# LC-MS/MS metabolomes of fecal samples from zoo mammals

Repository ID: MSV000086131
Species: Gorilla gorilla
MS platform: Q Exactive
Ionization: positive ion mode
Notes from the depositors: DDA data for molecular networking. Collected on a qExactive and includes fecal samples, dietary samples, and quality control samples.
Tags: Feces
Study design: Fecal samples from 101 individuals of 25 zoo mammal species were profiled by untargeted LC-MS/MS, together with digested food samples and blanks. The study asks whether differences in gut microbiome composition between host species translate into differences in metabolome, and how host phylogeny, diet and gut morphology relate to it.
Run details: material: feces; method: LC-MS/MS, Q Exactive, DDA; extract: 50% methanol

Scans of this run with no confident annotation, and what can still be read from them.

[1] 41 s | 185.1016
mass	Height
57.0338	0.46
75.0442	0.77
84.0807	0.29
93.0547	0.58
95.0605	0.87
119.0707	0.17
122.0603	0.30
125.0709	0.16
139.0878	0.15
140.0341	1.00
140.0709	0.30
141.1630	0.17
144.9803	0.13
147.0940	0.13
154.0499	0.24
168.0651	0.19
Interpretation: The ion at 93.0547 would be the monomer if this is a proton-bound dimer. By mass alone: 140.0709 C7H10NO2+, 125.0709 C6H9N2O+, 119.0707 C5H11O3+, 95.0605 C5H7N2+, 93.0547 C3H9O3+, 84.0807 C5H10N+, 57.0338 C3H5O+.

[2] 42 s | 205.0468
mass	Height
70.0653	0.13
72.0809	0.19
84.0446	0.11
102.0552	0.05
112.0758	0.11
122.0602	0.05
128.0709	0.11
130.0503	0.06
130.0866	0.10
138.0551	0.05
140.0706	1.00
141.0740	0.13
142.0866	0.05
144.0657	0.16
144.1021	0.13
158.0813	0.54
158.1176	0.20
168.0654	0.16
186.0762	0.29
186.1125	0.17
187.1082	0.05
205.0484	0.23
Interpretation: By mass alone: 130.0503 C5H8NO3+, 102.0552 C4H8NO2+, 84.0446 C4H6NO+, 72.0809 C4H10N+, 70.0653 C4H8N+.

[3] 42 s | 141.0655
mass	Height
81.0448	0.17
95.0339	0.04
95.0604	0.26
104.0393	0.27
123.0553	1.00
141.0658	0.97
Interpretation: Tentatively imidazole propionate, O=C(O)CCc1c[nH]cn1 (C6H8N2O2, [M+H]+). Class: Azoles. Confidence 0.52.
Ranked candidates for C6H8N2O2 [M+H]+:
  imidazole propionate, O=C(O)CCc1c[nH]cn1: 0.52
  2-(1,2-dihydropyrazin-2-yl)acetic acid, O=C(O)CC1C=NC=CN1: 0.05
  something else: 0.43
Peaks:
  81.0448 = C4H5N2+ (loss of C2H4O2)
  95.0604 = C5H7N2+ (loss of CH2O2)
  123.0553 = C6H7N2O+ (loss of H2O)
  141.0658 = precursor

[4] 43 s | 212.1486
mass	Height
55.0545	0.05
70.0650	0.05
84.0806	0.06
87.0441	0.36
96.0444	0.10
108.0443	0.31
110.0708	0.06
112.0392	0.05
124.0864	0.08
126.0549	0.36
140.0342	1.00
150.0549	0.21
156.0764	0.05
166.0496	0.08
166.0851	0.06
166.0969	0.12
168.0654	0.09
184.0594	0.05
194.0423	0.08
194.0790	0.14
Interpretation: By mass alone: 166.0969 C8H12N3O+, 124.0864 C6H10N3+, 110.0708 C5H8N3+, 70.0650 C4H8N+, 55.0545 C4H7+.

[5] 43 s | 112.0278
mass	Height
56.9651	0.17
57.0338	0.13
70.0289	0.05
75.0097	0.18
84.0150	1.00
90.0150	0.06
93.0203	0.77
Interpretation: By mass alone: 70.0289 C3H4NO+.

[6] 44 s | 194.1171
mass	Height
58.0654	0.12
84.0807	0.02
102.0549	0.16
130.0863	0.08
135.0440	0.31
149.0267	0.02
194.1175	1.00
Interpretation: Tentatively (4-carboxyphenyl)methyl-trimethylazanium, C[N+](C)(C)Cc1ccc(C(=O)O)cc1 or a related isomer (C11H16NO2, [M]+). Confidence 0.51.
Ranked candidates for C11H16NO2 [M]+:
  (4-carboxyphenyl)methyl-trimethylazanium, C[N+](C)(C)Cc1ccc(C(=O)O)cc1: 0.47
  (3-carboxyphenyl)methyl-trimethylazanium, C[N+](C)(C)Cc1cccc(C(=O)O)c1: 0.06
  something else: 0.47
Peaks:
  58.0654 = C3H8N+
  84.0807 = C5H10N+
  102.0549 = C4H8NO2+ (loss of C7H8)
  130.0863 = C6H12NO2+ (loss of C5H4)
  135.0440 = C8H7O2+ (loss of C3H9N)
  194.1175 = precursor

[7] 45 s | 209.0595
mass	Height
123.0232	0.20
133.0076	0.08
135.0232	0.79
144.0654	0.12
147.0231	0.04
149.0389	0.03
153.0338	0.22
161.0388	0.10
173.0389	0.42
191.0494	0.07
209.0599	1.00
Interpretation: Reads as calcium adduct ion (CaC8H13N2O2+). A better scan would help confirm this. Confidence 0.69.

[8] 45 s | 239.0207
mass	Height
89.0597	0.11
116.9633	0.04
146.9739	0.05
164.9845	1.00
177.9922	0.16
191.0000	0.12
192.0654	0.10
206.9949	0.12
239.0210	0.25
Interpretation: Reads as iron adduct ion (FeC6H15O6+). Confidence 0.93.

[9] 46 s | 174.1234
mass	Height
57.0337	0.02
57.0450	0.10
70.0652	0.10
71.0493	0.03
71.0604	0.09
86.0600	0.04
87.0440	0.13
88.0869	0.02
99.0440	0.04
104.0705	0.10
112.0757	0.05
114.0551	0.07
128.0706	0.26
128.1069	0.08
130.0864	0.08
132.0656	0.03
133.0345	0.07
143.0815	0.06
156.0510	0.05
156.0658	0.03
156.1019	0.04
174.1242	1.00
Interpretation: Likely formula C7H15N3O2 ([M+H]+, ion C7H16N3O2+). Class: Carboxylic acids and derivatives. Confidence 0.84.
Ranked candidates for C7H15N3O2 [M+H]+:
  CN=C(NC)NCCCC(=O)O (in silico): 0.22
  something else: 0.78
Peaks:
  57.0337 = C3H5O+
  57.0450 = C2H5N2+
  70.0652 = C4H8N+
  71.0493 = C4H7O+
  71.0604 = C3H7N2+
  86.0600 = C4H8NO+ (loss of C3H8N2O)
  87.0440 = C4H7O2+ (loss of C3H9N3)
  88.0869 = C3H10N3+ (loss of C4H6O2)
  99.0440 = C5H7O2+ (loss of C2H9N3)
  104.0705 = C4H10NO2+ (loss of C3H6N2)
  112.0757 = C6H10NO+ (loss of CH6N2O)
  114.0551 = C5H8NO2+ (loss of C2H8N2)
  128.0706 = C6H10NO2+ (loss of CH6N2)
  130.0864 = C6H12NO2+ (loss of CH4N2)
  143.0815 = C6H11N2O2+ (loss of CH5N)
  174.1242 = precursor

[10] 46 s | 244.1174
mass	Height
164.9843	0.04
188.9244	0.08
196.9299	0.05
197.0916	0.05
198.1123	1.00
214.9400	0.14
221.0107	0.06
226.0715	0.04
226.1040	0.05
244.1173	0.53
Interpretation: Ion formula probably C11H18NO5+. Confidence 0.59.
Ranked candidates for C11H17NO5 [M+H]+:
  CC(C)CC(C(=O)O)N1C(=O)CCC1C(=O)O (in silico): 0.07
  2-(2-oxoazepan-1-yl)pentanedioic acid, O=C(O)CCC(C(=O)O)N1CCCCCC1=O: 0.03
  CCC(C)C(C(=O)O)N1C(=O)CCC1C(=O)O (in silico): 0.03
  something else: 0.87
Peaks:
  198.1123 = C10H16NO3+ (loss of CH2O2)
  244.1173 = precursor

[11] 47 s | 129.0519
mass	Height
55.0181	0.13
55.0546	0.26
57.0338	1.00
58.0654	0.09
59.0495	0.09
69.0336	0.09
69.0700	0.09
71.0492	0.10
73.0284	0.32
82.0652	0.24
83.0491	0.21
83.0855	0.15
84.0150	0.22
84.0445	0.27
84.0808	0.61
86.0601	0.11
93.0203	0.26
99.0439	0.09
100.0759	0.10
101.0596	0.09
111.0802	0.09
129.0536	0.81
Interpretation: By mass alone: 84.0445 C4H6NO+, 73.0284 C3H5O2+, 59.0495 C3H7O+, 57.0338 C3H5O+, 55.0181 C3H3O+.

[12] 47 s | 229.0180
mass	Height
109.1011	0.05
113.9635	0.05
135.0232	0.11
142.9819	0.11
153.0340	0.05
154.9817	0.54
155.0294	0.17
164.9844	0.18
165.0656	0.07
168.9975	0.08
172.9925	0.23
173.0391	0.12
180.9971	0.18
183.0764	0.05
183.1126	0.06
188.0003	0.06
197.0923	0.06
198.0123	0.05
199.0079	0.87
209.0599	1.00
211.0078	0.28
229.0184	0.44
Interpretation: Neutral losses: H2O to 211.0078, CH2O to 199.0079.

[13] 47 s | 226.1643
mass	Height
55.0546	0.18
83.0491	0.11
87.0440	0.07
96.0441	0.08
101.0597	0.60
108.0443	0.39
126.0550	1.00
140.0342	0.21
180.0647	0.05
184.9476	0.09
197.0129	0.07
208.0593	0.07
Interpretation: By mass alone: 55.0546 C4H7+.

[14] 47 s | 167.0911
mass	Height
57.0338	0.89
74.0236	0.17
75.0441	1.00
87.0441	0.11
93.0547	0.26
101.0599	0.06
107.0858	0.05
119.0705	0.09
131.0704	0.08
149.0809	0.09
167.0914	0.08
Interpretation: Likely Diglycerol, OCC(O)COCC(O)CO (C6H14O5, [M+H]+). Class: Glycerolipids. Confidence 0.75.
Ranked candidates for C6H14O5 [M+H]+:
  Diglycerol, OCC(O)COCC(O)CO: 0.75
  something else: 0.25
Peaks:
  57.0338 = C3H5O+
  75.0441 = C3H7O2+ (loss of C3H8O3)
  87.0441 = C4H7O2+ (loss of C2H8O3)
  93.0547 = C3H9O3+ (loss of C3H6O2)
  101.0599 = C5H9O2+ (loss of CH6O3)
  119.0705 = C5H11O3+ (loss of CH4O2)
  131.0704 = C6H11O3+ (loss of 2 H2O)
  149.0809 = C6H13O4+ (loss of H2O)
  167.0914 = precursor

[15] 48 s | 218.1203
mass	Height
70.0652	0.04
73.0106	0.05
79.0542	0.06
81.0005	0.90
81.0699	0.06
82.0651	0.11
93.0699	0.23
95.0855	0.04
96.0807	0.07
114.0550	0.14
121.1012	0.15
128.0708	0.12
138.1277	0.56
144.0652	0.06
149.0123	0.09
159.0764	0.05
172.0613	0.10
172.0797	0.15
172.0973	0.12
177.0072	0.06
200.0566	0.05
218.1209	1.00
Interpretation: Likely formula C10H19NO2S ([M+H]+, ion C10H20NO2S+). Confidence 0.90.
Ranked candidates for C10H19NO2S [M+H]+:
  9-methylsulfonylnonanenitrile, CS(=O)(=O)CCCCCCCCC#N: 0.46
  something else: 0.54
Peaks:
  70.0652 = C4H8N+
  73.0106 = C3H5S+
  79.0542 = C6H7+
  81.0005 = CH5O2S+
  81.0699 = C6H9+
  82.0651 = C5H8N+
  93.0699 = C7H9+
  95.0855 = C7H11+
  96.0807 = C6H10N+
  114.0550 = C5H8NO2+
  121.1012 = C9H13+ (loss of CH7NO2S)
  128.0708 = C6H10NO2+ (loss of C4H10S)
  138.1277 = C9H16N+ (loss of CH4O2S)
  172.0797 = C8H14NOS+ (loss of C2H6O)
  218.1209 = precursor

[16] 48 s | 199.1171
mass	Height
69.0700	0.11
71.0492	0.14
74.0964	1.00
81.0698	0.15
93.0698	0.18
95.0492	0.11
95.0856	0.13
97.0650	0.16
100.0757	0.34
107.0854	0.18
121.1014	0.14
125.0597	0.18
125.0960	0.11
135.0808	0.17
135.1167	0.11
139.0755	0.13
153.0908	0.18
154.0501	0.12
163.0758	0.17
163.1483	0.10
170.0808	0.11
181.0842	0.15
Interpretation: The ion is C7H19O6+. Another ion of the same compound would help confirm this. Some main peaks are unassigned, so the spectrum may be mixed.

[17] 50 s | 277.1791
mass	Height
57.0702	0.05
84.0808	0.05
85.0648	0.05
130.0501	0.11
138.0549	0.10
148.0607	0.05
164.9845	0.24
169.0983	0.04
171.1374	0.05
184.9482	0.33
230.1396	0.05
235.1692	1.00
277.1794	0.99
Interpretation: Ion formula probably C17H25O3+. A better scan would help confirm this. Confidence 0.78.
Peaks:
  57.0702 = C4H9+
  85.0648 = C5H9O+
  171.1374 = C10H19O2+
  235.1692 = C15H23O2+ (loss of C2H2O)
  277.1794 = precursor

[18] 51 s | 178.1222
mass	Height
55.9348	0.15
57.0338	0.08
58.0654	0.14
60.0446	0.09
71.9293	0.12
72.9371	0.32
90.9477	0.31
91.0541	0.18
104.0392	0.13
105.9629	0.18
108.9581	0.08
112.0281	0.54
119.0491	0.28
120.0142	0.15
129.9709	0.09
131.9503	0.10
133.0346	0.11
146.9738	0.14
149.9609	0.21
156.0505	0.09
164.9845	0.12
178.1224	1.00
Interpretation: Ion formula probably C11H16NO+. Some main peaks are unassigned, so the spectrum may be mixed.

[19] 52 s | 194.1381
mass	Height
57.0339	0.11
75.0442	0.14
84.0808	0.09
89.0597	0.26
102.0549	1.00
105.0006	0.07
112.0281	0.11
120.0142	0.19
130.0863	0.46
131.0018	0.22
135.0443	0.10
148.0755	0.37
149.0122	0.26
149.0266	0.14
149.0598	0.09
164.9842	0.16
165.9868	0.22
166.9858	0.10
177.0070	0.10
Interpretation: Ion formula probably C8H20NO4+. A better scan would help confirm this. Confidence 0.77.
Peaks:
  57.0339 = C3H5O+
  75.0442 = C3H7O2+
  89.0597 = C4H9O2+

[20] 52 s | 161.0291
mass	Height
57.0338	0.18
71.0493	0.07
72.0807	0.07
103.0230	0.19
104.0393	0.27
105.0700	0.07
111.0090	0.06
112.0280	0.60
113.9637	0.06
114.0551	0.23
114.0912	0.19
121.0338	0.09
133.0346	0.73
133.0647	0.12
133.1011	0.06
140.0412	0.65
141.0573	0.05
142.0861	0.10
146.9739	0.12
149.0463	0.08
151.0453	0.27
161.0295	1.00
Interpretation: Reads as magnesium adduct ion (MgC5H8NO2Na+). Confidence 0.67.

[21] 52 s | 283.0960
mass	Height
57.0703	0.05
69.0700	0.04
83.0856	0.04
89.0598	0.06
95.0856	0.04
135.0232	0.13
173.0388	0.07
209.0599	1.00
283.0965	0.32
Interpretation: Candidate ion formulas, none certain: C17H15O4+, score 0.69. If C17H15O4+: main product ions: 209.0599 C14H9O2+, 69.0700 C5H9+.

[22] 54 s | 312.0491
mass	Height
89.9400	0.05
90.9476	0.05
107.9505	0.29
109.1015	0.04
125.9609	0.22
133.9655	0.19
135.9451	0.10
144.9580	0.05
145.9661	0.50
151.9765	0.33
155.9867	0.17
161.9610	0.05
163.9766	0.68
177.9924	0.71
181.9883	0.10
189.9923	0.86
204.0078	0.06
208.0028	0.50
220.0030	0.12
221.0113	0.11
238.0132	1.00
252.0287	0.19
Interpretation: Reads as iron adduct ion (FeC9H20O8+). Confidence 0.84.
